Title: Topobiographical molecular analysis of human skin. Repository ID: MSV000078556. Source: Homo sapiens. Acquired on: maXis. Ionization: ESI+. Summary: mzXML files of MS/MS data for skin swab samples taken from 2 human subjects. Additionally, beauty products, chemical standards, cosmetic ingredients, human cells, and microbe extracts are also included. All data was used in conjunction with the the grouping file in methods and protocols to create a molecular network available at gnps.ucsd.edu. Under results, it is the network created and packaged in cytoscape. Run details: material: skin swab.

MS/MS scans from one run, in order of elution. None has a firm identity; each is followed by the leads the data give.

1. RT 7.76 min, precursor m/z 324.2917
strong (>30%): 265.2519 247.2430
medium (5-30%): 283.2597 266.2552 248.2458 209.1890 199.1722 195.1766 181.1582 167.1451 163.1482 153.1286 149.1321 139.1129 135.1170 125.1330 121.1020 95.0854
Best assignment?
Ion formula probably C20H38NO2+. This ion alone may not settle the call. Confidence 0.55.
Peaks:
95.0854 C7H11+
121.1020 C9H13+
125.1330 C9H17+
135.1170 C10H15+
149.1321 C11H17+
163.1482 C12H19+
181.1582 C12H21O+
209.1890 C14H25O+
247.2430 C18H31+
265.2519 C18H33O+
283.2597 C18H35O2+

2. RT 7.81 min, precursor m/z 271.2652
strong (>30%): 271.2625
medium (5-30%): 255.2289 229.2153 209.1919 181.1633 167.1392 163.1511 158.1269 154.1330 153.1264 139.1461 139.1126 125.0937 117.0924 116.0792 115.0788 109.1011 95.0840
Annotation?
Ion formula probably C17H35O2+. A better scan would help confirm this.

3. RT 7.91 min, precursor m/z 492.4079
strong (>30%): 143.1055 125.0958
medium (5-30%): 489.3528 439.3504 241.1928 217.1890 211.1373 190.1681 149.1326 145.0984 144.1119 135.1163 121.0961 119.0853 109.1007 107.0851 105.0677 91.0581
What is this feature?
Ion formula probably C30H54NO4+. A better scan would help confirm this. Confidence 0.71.
Peaks:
105.0677 C8H9+
107.0851 C8H11+
109.1007 C8H13+
119.0853 C9H11+
125.0958 C8H13O+
135.1163 C10H15+
143.1055 C8H15O2+
149.1326 C11H17+
241.1928 C18H25+
439.3504 C30H47O2+

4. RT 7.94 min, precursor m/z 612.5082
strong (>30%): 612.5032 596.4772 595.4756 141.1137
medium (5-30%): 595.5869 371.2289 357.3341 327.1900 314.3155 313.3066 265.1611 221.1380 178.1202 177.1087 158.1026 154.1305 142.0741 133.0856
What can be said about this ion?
Ion formula probably C32H70NO9+. This ion alone may not settle the call.

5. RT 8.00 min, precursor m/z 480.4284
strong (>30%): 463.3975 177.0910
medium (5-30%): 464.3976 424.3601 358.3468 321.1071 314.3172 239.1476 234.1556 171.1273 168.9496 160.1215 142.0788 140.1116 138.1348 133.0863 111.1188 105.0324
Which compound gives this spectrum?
Composition C26H58NO6+; not identified further. A better scan would help confirm this.

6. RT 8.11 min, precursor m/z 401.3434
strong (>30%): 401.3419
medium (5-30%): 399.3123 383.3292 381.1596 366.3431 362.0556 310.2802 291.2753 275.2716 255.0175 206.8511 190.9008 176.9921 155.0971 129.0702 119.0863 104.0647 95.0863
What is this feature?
Ion formula probably C27H45O2+. A better scan would help confirm this.

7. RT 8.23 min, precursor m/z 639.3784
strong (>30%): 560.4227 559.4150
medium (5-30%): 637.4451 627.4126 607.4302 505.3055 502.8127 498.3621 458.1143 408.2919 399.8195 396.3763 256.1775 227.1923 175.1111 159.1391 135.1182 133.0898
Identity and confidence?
Ion formula probably C29H60NaO11S+. A better scan would help confirm this. Confidence 0.65.
Peaks:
175.1111 C12H15O+
559.4150 C29H60NaO8+
Possible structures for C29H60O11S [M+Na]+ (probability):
CCCCCCCCCCCCCCCOCCOCCOCCOCCOCCOCCOCCOS(=O)(=O)O (in silico) (0.13)
other (0.87)

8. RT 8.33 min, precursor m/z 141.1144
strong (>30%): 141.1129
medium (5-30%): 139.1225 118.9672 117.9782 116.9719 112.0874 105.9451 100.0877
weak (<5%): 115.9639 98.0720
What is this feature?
[M+H]+ of C6H12N4; best candidate, uncertain: Methenamine, C1N2CN3CN1CN(C2)C3. Confidence 0.65.
Peaks:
98.0720 C4H8N3+
100.0877 C4H10N3+
112.0874 C5H10N3+
141.1129 precursor
Possible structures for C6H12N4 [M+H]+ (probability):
Methenamine, C1N2CN3CN1CN(C2)C3 (0.65)
other (0.35)
